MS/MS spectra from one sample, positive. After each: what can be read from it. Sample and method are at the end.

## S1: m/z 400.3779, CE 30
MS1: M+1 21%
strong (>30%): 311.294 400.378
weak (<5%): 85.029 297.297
Ion C24H50NO3+, likely [M]+ of C24H50NO3; structure open. Observed at 9.5 min.

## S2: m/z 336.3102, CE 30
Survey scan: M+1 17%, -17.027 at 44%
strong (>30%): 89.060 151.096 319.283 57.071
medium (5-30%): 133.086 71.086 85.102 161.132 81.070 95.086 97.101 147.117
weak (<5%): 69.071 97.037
Likely Triethylene Glycol Monododecyl Ether, CCCCCCCCCCCCOCCOCCOCCO or a close isomer (C18H38O4, [M+NH4]+). Likely class: Organooxygen compounds. (p = 0.78). Observed at 9.6 min.
Peak assignments: m/z 151.096 C6H15O4+; m/z 147.117 C11H15+; m/z 97.101 C7H13+; m/z 95.086 C7H11+; m/z 85.102 C6H13+; m/z 81.070 C6H9+; m/z 71.086 C5H11+; m/z 69.071 C5H9+; m/z 57.071 C4H9+
Candidates for C18H38O4 [M+NH4]+, with the chance of each: Triethylene Glycol Monododecyl Ether, CCCCCCCCCCCCOCCOCCOCCO: 0.78; 2-[2-[2-(10-methylundecoxy)ethoxy]ethoxy]ethanol, CC(C)CCCCCCCCCOCCOCCOCCO: 0.03; none of these: 0.19

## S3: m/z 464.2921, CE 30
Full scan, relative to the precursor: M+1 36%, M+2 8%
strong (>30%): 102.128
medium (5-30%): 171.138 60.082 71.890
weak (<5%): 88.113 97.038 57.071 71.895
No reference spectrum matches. Formula candidates: C26H43NO4P+ 0.32. By mass alone: 102.128 C6H16N+. Observed at 9.6 min.

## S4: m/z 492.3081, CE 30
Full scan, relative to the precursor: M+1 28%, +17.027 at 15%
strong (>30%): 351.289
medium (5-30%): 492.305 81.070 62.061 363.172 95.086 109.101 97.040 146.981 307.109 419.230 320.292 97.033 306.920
The ion is C24H47NO7P+. Observed at 9.7 min.

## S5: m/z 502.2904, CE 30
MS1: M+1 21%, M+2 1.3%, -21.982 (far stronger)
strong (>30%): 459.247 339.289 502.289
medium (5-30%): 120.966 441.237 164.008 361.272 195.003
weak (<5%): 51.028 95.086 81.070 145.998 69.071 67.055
The ion is C23H46NNaO7P+. Observed at 9.7 min.

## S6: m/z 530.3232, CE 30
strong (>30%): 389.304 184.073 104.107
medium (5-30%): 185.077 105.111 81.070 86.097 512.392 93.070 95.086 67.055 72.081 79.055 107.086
The ion is C27H49NO7P+. Likely class: Glycerophospholipids. (p = 0.92) The spectrum may be mixed. Observed at 9.7 min.
Peak assignments: m/z 184.073 C5H15NO4P+; m/z 107.086 C8H11+; m/z 104.107 C5H14NO+; m/z 95.086 C7H11+; m/z 93.070 C7H9+; m/z 86.097 C5H12N+; m/z 81.070 C6H9+; m/z 79.055 C6H7+; m/z 72.081 C4H10N+; m/z 67.055 C5H7+

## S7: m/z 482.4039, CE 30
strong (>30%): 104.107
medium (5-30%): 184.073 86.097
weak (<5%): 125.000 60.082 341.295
Ion formula probably C25H56NO7+. (p = 0.75) The spectrum may be mixed. Observed at 9.8 min.

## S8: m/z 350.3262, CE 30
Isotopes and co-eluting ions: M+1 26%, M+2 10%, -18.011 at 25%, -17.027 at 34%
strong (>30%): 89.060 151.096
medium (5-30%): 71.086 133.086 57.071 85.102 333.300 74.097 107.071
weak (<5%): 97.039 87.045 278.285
[M+NH4]+ of C19H40O4; a weak lead is 2-[2-(2-tridecoxyethoxy)ethoxy]ethanol, CCCCCCCCCCCCCOCCOCCOCCO or something close to it. Likely class: Organooxygen compounds. (p = 0.58). Observed at 10.1 min.
Peak assignments: m/z 333.300 C19H41O4+; m/z 151.096 C6H15O4+; m/z 107.071 C4H11O3+; m/z 85.102 C6H13+; m/z 71.086 C5H11+; m/z 57.071 C4H9+
Candidates for C19H40O4 [M+NH4]+, with the chance of each: 2-[2-(2-tridecoxyethoxy)ethoxy]ethanol, CCCCCCCCCCCCCOCCOCCOCCO: 0.58; 2-[2-[2-(11-methyldodecoxy)ethoxy]ethoxy]ethanol, CC(C)CCCCCCCCCCOCCOCCOCCO: 0.07; none of these: 0.35

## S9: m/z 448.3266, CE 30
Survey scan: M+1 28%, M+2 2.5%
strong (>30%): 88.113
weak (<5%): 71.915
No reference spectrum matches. Formula candidates: C23H46NO7+ 0.80. By mass alone: 88.113 C5H14N+. Observed at 10.1 min.

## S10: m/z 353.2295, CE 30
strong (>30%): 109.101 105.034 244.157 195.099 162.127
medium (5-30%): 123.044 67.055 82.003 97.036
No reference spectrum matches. No formula scored well. By mass alone: 123.044 C7H7O2+, 109.101 C8H13+, 67.055 C5H7+. The spectrum may be mixed. Observed at 10.6 min.

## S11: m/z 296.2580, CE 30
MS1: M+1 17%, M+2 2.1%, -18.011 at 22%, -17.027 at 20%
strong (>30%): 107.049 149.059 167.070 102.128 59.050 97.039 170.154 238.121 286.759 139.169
The ion is C18H34NO2+. Observed at 10.6 min.

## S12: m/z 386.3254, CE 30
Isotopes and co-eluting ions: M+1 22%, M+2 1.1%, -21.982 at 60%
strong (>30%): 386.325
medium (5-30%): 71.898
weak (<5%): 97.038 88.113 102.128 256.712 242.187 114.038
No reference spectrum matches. No formula scored well. By mass alone: 102.128 C6H16N+, 88.113 C5H14N+. Observed at 10.8 min.

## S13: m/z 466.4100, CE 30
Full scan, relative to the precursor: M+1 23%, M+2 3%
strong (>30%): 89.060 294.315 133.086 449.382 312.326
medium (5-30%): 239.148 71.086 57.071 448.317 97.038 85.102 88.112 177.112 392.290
[M+NH4]+ of C25H52O6; a weak lead is CCCCCCCCCCCCCCCOCCOCCOCCOCCOCCO or something close to it. (p = 0.60). Observed at 10.8 min.
Peak assignments: m/z 85.102 C6H13+; m/z 71.086 C5H11+; m/z 57.071 C4H9+
Candidates for C25H52O6 [M+NH4]+, with the chance of each: CCCCCCCCCCCCCCCOCCOCCOCCOCCOCCO: 0.60; none of these: 0.40

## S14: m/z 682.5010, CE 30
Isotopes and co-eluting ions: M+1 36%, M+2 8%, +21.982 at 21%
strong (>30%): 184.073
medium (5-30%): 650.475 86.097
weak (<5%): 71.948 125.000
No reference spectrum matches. Formula candidates: C35H73NO9P+ 0.77. The first would be C35H72NO9P as [M+H]+. If C35H73NO9P+: fragments: 650.475 C34H69NO8P+, 184.073 C5H15NO4P+, 86.097 C5H12N+. Observed at 10.8 min.

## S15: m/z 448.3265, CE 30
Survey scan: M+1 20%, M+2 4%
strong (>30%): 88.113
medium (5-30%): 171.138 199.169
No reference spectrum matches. Formula candidates: C23H46NO7+ 0.69. If C23H46NO7+: main product ions: 199.169 C12H23O2+, 171.138 C10H19O2+. Observed at 11.0 min.

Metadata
Organism or sample type: Mus musculus
Instrument: Thermo Q Exactive Plus Orbitrap
Study design: Mouse N2A cells lacking Piezo1 were transfected with an empty tdTomato vector (mock), TMEM120A or TMEM120B. Lipid profiles were compared to test whether TMEM120A changes cellular lipid content, which could explain its inhibition of PIEZO2 channels.
Material: Neuro2A cells
Time: 48 hours after transfection
Strain: N2A Piezo1 knockout cell line
Method: positive ionization, reversed phase lipidomics
Run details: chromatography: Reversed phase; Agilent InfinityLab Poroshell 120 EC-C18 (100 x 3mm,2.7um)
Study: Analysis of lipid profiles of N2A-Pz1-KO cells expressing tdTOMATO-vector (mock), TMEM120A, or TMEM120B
